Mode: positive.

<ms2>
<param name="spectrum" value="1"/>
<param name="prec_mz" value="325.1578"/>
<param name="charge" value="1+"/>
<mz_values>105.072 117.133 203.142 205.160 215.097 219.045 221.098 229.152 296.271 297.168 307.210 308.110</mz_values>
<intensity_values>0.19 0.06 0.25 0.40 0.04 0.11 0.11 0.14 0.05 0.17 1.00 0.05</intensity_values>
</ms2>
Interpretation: Ion formula C24H21O+; adduct and structure open. This scan alone may not settle the call. Some main peaks are unassigned, so the spectrum may be mixed. RT = 13.4 min

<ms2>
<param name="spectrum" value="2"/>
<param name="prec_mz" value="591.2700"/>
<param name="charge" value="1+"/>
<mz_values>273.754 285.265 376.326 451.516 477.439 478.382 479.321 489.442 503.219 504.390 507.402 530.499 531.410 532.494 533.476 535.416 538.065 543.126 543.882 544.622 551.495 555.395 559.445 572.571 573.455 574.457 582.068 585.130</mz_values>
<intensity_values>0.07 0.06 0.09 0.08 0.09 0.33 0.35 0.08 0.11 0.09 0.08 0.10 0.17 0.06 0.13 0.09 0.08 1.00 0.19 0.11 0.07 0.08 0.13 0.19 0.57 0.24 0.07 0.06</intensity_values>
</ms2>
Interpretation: Best ion formula, uncertain: C36H40NaO6+. This ion alone may not settle the call. RT = 13.4 min

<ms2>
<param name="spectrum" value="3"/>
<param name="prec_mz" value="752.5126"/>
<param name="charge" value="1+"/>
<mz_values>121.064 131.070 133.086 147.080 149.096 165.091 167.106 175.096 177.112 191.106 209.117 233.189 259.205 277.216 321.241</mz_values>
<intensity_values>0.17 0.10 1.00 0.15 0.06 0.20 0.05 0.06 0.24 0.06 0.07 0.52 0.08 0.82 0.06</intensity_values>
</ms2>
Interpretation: [M+NH4]+ of C38H70O13; a weak lead is CC(C)(C)CC(C)(C)c1ccc(OCCOCCOCCOCCOCCOCCOCCOCCOCCOCCOCCOCCO)cc1 or something close to it. Estimated probability 0.51. RT = 13.5 min.
Peaks: 121.064 C8H9O+ | 131.070 C6H11O3+ | 133.086 C6H13O3+ | 147.080 C10H11O+ | 149.096 C10H13O+ | 165.091 C10H13O2+ | 167.106 C10H15O2+ | 175.096 C8H15O4+ | 177.112 C8H17O4+ | 191.106 C12H15O2+ | 209.117 C12H17O3+ | 233.189 C16H25O+ | 259.205 C18H27O+ | 277.216 C18H29O2+ | 321.241 C20H33O3+
Possible structures for C38H70O13 [M+NH4]+ (probability): CC(C)(C)CC(C)(C)c1ccc(OCCOCCOCCOCCOCCOCCOCCOCCOCCOCCOCCOCCO)cc1, p=0.42 | CCCCCCCCc1ccc(OCCOCCOCCOCCOCCOCCOCCOCCOCCOCCOCCOCCO)cc1, p=0.17 | none of these, p=0.41

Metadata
Source: Homo sapiens
Instrument: LTQ Orbitrap Velos
Treatment: mock infection
Time: 48 h
Method: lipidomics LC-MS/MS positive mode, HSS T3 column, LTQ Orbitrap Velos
Material: primary human airway epithelial cells
Data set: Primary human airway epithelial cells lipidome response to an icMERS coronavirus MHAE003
